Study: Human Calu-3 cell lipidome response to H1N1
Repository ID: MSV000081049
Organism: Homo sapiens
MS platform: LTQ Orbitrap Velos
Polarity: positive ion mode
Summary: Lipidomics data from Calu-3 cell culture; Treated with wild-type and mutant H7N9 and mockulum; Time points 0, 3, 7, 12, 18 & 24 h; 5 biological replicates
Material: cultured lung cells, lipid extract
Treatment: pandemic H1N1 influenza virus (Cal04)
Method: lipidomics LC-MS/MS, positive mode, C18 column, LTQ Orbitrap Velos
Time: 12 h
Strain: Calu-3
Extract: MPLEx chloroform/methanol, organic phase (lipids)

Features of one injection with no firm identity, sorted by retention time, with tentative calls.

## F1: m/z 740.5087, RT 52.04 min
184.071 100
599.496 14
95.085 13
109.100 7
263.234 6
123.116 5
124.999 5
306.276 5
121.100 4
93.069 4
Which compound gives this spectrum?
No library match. No formula scored well. Small ions: 123.116 C9H15+, 109.100 C8H13+, 95.085 C7H11+.

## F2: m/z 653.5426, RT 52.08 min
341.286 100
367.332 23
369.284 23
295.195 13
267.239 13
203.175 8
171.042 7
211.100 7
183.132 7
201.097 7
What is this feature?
Ion formula C43H73O4+; adduct and structure open. A better scan would help confirm this.

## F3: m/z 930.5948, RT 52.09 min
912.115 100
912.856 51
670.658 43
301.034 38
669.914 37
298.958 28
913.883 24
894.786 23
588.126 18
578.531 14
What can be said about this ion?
Best ion formula, uncertain: C47H90NNaO13P+. This ion alone may not settle the call.

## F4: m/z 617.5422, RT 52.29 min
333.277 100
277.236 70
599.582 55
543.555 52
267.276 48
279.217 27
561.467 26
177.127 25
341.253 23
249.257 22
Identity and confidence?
Ion formula C40H73O4+; adduct and structure open. A better scan would help confirm this.

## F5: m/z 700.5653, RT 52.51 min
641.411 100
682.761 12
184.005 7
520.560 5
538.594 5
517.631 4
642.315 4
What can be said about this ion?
Best ion formula, uncertain: C40H78NO8+. Much of the strong signal is not assigned to this ion.

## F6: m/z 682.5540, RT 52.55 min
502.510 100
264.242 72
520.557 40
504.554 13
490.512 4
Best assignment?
Ion formula C40H76NO7+; adduct and structure open. A better scan would help confirm this.

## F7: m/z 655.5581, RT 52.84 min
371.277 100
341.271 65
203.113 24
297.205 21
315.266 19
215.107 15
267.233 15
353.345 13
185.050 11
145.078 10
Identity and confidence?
Ion formula C43H75O4+; adduct and structure open. A better scan would help confirm this.

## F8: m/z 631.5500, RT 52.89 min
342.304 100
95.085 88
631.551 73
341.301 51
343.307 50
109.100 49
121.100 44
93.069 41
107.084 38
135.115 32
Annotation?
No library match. No formula scored well. Small ions: 135.115 C10H15+, 121.100 C9H13+, 109.100 C8H13+, 107.084 C8H11+, 95.085 C7H11+, 93.069 C7H9+.

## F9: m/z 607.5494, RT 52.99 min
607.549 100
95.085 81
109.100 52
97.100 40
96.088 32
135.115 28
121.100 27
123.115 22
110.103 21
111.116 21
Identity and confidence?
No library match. No formula scored well. Small ions: 135.115 C10H15+, 123.115 C9H15+, 121.100 C9H13+, 111.116 C8H15+, 109.100 C8H13+, 97.100 C7H13+, 95.085 C7H11+.

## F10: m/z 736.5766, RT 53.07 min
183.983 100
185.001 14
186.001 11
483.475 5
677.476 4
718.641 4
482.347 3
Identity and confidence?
Best ion formula, uncertain: C40H83NO8P+. A better scan would help confirm this. Much of the strong signal is not assigned to this ion.

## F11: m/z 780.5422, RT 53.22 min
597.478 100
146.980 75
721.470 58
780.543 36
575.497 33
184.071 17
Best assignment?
C42H80NNaO8P+; most likely C42H80NO8P as [M+Na]+. No structure assigned. Class: Glycerophospholipids.
Assigned peaks: 146.980 = C2H5NaO4P+ | 575.497 = C37H67O4+ | 721.470 = C39H71NaO8P+ (C3H9N lost) | 780.543 = precursor

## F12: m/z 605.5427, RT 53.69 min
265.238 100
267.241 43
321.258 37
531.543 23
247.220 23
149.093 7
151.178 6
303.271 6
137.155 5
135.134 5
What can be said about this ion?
Ion formula C39H73O4+; adduct and structure open. A better scan would help confirm this.

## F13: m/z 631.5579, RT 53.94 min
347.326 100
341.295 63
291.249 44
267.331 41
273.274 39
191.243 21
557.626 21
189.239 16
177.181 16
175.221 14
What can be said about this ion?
Ion formula C41H75O4+; adduct and structure open. A better scan would help confirm this.

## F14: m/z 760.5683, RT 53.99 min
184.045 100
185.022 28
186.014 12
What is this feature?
Best ion formula, uncertain: C42H81NO8P+. What was isolated is the M+2 isotope of that ion.

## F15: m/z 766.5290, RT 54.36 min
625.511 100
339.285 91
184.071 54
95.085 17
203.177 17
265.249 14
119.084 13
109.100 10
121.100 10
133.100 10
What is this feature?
Ion formula C43H77NO8P+; adduct and structure open. Class: Glycerophospholipids.
Assigned peaks: 95.085 = C7H11+ | 109.100 = C8H13+ | 119.084 = C9H11+ | 121.100 = C9H13+ | 133.100 = C10H13+ | 184.071 = C5H15NO4P+ | 203.177 = C15H23+ | 265.249 = C18H33O+ | 339.285 = C21H39O3+

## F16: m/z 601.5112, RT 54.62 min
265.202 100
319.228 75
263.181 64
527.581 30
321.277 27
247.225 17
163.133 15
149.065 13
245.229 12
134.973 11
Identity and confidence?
Ion formula C39H69O4+; adduct and structure open. A better scan would help confirm this.

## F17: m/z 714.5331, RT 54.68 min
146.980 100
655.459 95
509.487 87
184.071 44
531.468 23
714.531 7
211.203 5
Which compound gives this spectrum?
Likely the lipid PC O-30:0 (C38H78NO7P, [M+Na]+).
Assigned peaks: 146.980 = C2H5NaO4P+ | 211.203 = C14H27O+ | 509.487 = C33H65O3+ | 531.468 = C33H64NaO3+ (C5H14NO4P lost) | 655.459 = C35H69NaO7P+ (C3H9N lost) | 714.531 = precursor

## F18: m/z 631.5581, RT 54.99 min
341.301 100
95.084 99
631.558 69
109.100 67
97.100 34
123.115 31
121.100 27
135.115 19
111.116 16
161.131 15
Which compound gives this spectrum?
C41H75O4+; most likely C41H76O5 as [M+H-H2O]+. No structure assigned. Class: Glycerolipids.
Assigned peaks: 95.084 = C7H11+ | 97.100 = C7H13+ | 109.100 = C8H13+ | 111.116 = C8H15+ | 121.100 = C9H13+ | 123.115 = C9H15+ | 135.115 = C10H15+ | 161.131 = C12H17+ | 341.301 = C21H41O3+ | 631.558 = precursor

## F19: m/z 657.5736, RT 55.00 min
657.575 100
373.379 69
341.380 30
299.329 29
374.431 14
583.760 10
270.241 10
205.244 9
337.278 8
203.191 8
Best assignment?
Ion formula C43H77O4+; adduct and structure open. A better scan would help confirm this.

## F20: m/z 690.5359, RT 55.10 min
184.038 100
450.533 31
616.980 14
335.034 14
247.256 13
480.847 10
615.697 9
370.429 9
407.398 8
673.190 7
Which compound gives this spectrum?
Best ion formula, uncertain: C38H77NO7P+.

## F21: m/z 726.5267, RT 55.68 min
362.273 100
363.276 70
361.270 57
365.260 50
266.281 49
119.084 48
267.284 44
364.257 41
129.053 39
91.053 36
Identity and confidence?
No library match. No formula scored well. Small ions: 129.053 C6H9O3+, 119.084 C9H11+, 91.053 C7H7+.

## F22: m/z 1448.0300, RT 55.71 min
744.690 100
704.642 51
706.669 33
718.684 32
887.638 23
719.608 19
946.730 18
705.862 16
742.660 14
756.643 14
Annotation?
Best ion formula, uncertain: C82H149N2O14P2+. This ion alone may not settle the call. Much of the strong signal is not assigned to this ion.

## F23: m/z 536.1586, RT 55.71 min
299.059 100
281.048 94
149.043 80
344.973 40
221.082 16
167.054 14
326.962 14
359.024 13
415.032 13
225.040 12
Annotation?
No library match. No formula scored well. Small ions: 149.043 C5H9O5+.

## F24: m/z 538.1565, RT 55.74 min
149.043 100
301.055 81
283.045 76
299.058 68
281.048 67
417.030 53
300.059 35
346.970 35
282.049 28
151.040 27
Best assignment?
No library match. No formula scored well. Small ions: 149.043 C5H9O5+.

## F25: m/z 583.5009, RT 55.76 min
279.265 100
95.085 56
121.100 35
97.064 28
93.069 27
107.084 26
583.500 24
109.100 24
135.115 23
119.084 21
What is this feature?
Best ion formula, uncertain: C39H67O3+.
Assigned peaks: 93.069 = C7H9+ | 95.085 = C7H11+ | 97.064 = C6H9O+ | 107.084 = C8H11+ | 109.100 = C8H13+ | 119.084 = C9H11+ | 121.100 = C9H13+ | 135.115 = C10H15+ | 279.265 = C19H35O+ | 583.500 = precursor

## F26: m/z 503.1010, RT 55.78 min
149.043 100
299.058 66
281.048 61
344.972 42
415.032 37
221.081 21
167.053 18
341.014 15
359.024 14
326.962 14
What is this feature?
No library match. No formula scored well. Small ions: 149.043 C5H9O5+.

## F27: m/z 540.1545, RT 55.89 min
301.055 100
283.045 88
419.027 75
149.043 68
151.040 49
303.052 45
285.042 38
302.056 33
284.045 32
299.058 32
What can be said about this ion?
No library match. No formula scored well. Small ions: 149.043 C5H9O5+.

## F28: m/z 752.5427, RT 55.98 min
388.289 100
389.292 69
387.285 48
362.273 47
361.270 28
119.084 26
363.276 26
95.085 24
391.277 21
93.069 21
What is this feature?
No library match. No formula scored well. Small ions: 119.084 C9H11+, 95.085 C7H11+, 93.069 C7H9+.

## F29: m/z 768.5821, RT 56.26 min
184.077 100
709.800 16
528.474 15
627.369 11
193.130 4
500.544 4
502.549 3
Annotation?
Best ion formula, uncertain: C44H83NO7P+.

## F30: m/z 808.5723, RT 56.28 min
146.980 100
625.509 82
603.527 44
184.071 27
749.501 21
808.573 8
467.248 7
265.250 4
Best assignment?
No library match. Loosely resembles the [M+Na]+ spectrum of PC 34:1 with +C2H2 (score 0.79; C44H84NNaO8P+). No formula scored well.

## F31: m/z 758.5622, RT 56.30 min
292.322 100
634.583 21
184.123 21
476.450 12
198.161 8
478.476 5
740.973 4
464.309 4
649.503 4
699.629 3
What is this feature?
Ion formula C42H81NO8P+; adduct and structure open.

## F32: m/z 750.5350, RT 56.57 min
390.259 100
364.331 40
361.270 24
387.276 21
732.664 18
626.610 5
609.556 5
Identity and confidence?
Ion formula C43H77NO7P+; adduct and structure open. Class: Glycerophospholipids. A better scan would help confirm this.
Assigned peaks: 361.270 = C23H37O3+ | 390.259 = C23H36NO4+

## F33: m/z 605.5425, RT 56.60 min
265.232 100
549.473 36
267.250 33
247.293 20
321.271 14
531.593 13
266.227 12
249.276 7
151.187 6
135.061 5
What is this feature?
Ion formula C39H73O4+; adduct and structure open. A better scan would help confirm this.

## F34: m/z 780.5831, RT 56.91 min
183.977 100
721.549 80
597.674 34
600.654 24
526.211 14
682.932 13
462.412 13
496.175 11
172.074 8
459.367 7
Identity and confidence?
Tentatively the lipid PE 40:3 (C45H84NO8P, [M+H-H2O]+).
